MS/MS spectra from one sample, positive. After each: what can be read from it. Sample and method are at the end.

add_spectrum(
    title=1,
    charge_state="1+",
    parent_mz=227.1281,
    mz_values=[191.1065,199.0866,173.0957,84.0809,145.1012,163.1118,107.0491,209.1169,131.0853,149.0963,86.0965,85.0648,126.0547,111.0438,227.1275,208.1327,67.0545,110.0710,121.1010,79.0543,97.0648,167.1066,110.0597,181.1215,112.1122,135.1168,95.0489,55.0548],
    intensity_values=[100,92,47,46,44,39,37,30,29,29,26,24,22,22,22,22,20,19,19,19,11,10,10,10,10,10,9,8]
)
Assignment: Losses from the precursor: H2O to 209.1169, 2 H2O to 191.1065, 3 H2O to 173.0957, CH2O2 + H2O to 163.1118. Fragments with one fitting formula: 163.1118 C11H15O+, 149.0963 C10H13O+, 111.0438 C6H7O2+, 107.0491 C7H7O+, 86.0965 C5H12N+, 85.0648 C5H9O+, 84.0809 C5H10N+, 67.0545 C5H7+. RT = 2.5 min

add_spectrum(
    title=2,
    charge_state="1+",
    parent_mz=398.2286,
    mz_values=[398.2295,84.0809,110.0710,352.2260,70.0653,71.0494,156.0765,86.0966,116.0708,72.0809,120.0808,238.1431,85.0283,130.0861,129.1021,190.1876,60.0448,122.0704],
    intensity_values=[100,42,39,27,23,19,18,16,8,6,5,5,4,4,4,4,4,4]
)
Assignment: Fragments: 110.0710 C5H8N3+, 84.0809 C5H10N+, 71.0494 C4H7O+, 70.0653 C4H8N+. Tentative composition C19H32N3O6+. Confidence 0.69. RT = 2.5 min

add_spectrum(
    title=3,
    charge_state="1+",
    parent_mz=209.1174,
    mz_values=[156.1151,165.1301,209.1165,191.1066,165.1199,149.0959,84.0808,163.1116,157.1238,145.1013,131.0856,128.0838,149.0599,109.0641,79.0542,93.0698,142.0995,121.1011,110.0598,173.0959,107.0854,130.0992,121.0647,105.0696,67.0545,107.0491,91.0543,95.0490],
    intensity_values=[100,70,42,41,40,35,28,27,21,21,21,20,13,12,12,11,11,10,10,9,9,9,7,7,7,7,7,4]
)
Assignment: Losses from the precursor: H2O to 191.1066, CH2O2 to 163.1116, C2H4O2 to 149.0959, CH2O2 + H2O to 145.1013. Fragments with one fitting formula: 163.1116 C11H15O+, 149.0959 C10H13O+, 145.1013 C11H13+, 131.0856 C10H11+, 121.1011 C9H13+, 93.0698 C7H9+, 84.0808 C5H10N+, 79.0542 C6H7+. RT = 2.5 min

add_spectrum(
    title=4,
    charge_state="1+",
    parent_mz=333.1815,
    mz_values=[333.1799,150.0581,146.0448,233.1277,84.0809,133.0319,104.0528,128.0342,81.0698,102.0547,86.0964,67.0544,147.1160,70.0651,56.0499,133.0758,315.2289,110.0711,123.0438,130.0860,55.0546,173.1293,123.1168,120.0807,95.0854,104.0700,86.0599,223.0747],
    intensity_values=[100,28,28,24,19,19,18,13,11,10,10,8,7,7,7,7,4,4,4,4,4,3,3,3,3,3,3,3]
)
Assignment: C18H25N2O4+; most likely C18H24N2O4 as [M+H]+. No structure assigned. A better scan would help confirm this. Confidence 0.74. RT = 2.5 min

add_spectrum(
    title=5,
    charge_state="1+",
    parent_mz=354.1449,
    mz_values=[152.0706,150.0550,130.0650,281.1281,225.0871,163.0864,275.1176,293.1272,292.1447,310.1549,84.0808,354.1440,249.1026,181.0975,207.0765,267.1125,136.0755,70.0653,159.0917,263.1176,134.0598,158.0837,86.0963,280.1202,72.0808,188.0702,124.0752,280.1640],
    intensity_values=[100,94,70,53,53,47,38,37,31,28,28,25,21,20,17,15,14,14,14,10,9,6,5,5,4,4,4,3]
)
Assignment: C19H20N3O4+; most likely C19H19N3O4 as [M+H]+. No structure assigned. Confidence 0.87. RT = 2.5 min.
Possible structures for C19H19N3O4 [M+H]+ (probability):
- Cc1ncc(CO)c(C2NC(C(=O)O)Cc3c2[nH]c2ccccc32)c1O: 0.46
- Cc1ncc(CO)c(C=NC(Cc2c[nH]c3ccccc23)C(=O)O)c1O: 0.09
- O=C(O)C1=CC(=CC=NC(Cc2c[nH]c3ccccc23)C(=O)O)CCN1: 0.03
- something else: 0.42

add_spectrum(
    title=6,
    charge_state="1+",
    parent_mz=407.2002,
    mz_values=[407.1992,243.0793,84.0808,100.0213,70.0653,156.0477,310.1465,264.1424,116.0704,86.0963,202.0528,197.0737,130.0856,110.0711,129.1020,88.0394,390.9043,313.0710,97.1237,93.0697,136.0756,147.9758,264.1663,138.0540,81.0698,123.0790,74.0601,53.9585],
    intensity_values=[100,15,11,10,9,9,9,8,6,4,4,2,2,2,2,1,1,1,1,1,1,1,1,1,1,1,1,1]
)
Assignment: Tentative formulas, best first: C21H31N2O4S+ 0.09. Fragments with one fitting formula: 129.1020 C6H13N2O+, 116.0704 C5H10NO2+, 110.0711 C5H8N3+, 93.0697 C7H9+, 88.0394 C3H6NO2+, 86.0963 C5H12N+, 84.0808 C5H10N+, 70.0653 C4H8N+. RT = 2.6 min

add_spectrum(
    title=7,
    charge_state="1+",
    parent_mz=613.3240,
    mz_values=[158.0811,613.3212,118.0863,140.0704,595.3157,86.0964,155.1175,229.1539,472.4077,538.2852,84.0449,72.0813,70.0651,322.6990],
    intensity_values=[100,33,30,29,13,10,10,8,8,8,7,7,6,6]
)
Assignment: Tentative formulas, best first: C35H46N2NaO6+ 0.34; C37H45N2O6+ 0.16. Losses from the precursor: H2O to 595.3157. Fragments with one fitting formula: 158.0811 C7H12NO3+, 155.1175 C8H15N2O+, 140.0704 C7H10NO2+, 118.0863 C5H12NO2+, 86.0964 C5H12N+, 84.0449 C4H6NO+, 72.0813 C4H10N+, 70.0651 C4H8N+. RT = 2.6 min

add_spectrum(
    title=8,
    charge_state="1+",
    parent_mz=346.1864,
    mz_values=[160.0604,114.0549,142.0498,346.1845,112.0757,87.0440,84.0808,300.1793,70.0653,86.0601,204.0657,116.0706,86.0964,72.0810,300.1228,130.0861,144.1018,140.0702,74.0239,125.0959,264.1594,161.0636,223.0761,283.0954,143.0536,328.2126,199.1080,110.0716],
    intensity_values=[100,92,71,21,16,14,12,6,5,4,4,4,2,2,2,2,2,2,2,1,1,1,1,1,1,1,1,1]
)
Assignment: Fragments with one fitting formula: 160.0604 C6H10NO4+, 142.0498 C6H8NO3+, 114.0549 C5H8NO2+, 112.0757 C6H10NO+, 87.0440 C4H7O2+, 84.0808 C5H10N+. RT = 2.6 min

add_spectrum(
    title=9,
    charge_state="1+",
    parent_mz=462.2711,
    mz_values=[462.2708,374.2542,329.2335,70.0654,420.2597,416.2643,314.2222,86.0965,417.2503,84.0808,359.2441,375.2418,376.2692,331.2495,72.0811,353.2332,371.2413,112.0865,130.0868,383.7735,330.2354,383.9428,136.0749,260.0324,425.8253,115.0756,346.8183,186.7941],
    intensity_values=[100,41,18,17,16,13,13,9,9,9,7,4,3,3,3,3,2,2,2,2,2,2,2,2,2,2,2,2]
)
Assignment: Tentative composition C23H36N5O5+. A better scan would help confirm this. Confidence 0.76. RT = 2.6 min

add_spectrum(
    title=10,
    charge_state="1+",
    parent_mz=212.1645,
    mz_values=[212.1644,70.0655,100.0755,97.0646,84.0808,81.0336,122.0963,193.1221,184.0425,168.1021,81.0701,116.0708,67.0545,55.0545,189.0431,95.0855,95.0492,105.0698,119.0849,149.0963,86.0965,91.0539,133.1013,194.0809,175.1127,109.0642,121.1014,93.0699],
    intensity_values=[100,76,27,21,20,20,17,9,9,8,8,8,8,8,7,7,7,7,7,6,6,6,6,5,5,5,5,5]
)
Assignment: Ion formula C12H22NO2+; adduct and structure open. A better scan would help confirm this. Confidence 0.95. RT = 2.6 min.
Possible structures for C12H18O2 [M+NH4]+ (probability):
- 2-Octanoylfuran, CCCCCCCC(=O)c1ccco1: 0.11
- something else: 0.89

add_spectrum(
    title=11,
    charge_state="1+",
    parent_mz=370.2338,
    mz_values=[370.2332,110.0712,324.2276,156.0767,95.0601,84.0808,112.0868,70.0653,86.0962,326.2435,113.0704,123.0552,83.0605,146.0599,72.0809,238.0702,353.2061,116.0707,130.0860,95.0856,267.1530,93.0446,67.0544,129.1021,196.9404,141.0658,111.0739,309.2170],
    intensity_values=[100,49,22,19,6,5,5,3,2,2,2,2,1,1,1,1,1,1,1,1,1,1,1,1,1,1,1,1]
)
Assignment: Main product ions: 324.2276 C17H30N3O3+, 156.0767 C6H10N3O2+, 112.0868 C5H10N3+, 110.0712 C5H8N3+, 95.0601 C5H7N2+, 84.0808 C5H10N+. Tentative composition C18H32N3O5+. Class: Carboxylic acids and derivatives. Confidence 0.84. RT = 2.6 min

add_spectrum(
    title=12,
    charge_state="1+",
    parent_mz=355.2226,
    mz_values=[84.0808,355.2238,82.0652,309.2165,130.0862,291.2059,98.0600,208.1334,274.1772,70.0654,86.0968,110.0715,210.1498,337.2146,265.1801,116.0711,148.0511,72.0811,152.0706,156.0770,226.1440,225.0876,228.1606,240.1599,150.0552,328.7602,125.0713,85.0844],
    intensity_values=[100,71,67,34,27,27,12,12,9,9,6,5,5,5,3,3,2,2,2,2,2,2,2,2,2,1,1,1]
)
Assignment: Tentative composition C18H31N2O5+. A better scan would help confirm this. Confidence 0.81. RT = 2.6 min

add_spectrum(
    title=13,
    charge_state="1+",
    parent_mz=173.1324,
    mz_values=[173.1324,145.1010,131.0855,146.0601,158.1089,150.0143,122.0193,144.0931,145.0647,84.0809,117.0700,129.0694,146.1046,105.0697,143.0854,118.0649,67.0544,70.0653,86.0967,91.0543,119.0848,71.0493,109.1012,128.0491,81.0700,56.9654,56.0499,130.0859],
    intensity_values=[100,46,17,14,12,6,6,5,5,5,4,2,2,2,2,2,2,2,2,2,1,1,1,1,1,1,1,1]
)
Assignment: Losses from the precursor: C2H4 to 145.1010, C3H6 to 131.0855. Fragments with one fitting formula: 145.1010 C11H13+, 131.0855 C10H11+, 129.0694 C10H9+, 117.0700 C9H9+, 105.0697 C8H9+. RT = 2.6 min

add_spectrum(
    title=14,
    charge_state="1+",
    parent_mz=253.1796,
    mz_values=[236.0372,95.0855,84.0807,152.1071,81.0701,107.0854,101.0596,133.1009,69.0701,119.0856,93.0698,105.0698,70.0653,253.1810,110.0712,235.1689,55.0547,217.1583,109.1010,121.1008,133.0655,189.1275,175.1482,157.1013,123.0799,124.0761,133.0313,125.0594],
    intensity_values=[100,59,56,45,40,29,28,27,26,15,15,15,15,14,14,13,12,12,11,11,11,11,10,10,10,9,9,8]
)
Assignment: Losses from the precursor: H2O to 235.1689, 2 H2O to 217.1583. Fragments with one fitting formula: 133.1009 C10H13+, 119.0856 C9H11+, 107.0854 C8H11+, 101.0596 C5H9O2+, 95.0855 C7H11+, 93.0698 C7H9+, 81.0701 C6H9+, 69.0701 C5H9+. RT = 2.6 min

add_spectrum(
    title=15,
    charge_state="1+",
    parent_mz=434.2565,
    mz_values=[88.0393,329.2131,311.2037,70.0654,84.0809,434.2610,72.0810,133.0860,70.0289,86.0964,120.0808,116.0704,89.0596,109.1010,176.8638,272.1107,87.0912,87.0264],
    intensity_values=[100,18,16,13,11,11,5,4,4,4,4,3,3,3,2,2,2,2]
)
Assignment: Tentative formulas, best first: C21H40NO6S+ 0.84. The first would be C21H39NO6S as [M+H]+. If C21H40NO6S+: main product ions: 329.2131 C18H33O3S+, 311.2037 C18H31O2S+, 88.0393 C3H6NO2+. RT = 2.6 min

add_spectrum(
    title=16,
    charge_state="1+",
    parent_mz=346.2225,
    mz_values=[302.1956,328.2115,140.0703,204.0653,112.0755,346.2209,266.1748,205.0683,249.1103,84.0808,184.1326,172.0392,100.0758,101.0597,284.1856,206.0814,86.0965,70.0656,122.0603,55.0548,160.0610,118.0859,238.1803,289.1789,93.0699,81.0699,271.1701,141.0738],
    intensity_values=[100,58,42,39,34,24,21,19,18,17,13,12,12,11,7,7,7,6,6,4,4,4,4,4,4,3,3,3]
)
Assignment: Tentative composition C17H32NO6+. A better scan would help confirm this. Confidence 0.59. RT = 2.6 min

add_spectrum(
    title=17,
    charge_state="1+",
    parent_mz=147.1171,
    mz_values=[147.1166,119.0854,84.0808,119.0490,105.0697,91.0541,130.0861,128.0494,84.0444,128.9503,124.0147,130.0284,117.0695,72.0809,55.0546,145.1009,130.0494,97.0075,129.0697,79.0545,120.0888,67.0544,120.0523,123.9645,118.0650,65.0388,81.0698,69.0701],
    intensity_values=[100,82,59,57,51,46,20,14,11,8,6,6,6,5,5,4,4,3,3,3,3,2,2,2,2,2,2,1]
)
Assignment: Losses from the precursor: C2H4 to 119.0854, C3H6 to 105.0697, C4H8 to 91.0541. Fragments with one fitting formula: 145.1009 C11H13+, 119.0854 C9H11+, 117.0695 C9H9+, 105.0697 C8H9+, 91.0541 C7H7+, 55.0546 C4H7+. RT = 2.6 min

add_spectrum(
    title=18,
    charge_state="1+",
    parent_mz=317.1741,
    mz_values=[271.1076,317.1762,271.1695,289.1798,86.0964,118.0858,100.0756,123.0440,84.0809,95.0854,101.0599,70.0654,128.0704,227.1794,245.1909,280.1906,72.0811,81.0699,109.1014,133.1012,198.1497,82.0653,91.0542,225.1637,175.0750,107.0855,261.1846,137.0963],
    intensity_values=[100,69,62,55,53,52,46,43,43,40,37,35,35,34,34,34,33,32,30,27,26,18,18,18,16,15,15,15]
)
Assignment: Losses from the precursor: CO to 289.1798, CH2O2 to 271.1695. Fragments with one fitting formula: 123.0440 C7H7O2+, 118.0858 C5H12NO2+, 101.0599 C5H9O2+, 100.0756 C5H10NO+, 95.0854 C7H11+, 86.0964 C5H12N+, 84.0809 C5H10N+, 70.0654 C4H8N+. RT = 2.6 min

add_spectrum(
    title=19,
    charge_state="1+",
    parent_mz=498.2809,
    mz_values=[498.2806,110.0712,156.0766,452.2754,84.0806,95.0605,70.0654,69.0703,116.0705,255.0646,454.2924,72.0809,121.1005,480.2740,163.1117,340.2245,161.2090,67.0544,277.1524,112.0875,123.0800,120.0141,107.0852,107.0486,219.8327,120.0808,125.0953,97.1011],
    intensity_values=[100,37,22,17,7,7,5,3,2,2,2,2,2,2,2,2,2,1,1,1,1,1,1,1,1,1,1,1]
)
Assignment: Tentative composition C24H40N3O8+. A better scan would help confirm this. Confidence 0.66. RT = 2.6 min

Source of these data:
Sample origin: Mus musculus
MS platform: Q Exactive
Sample: time: pre sleep deprivation; latitude and longitude as deposited: 42.06 N, 87.67 W; extract: methanol-water (1:1); sleep: ad libitum; strain: C57BL/6N; material: stool; treatment: BBS (control); method: C18 reverse phase, positive mode, Q Exactive
Title: ONR Primary - Stool
Repository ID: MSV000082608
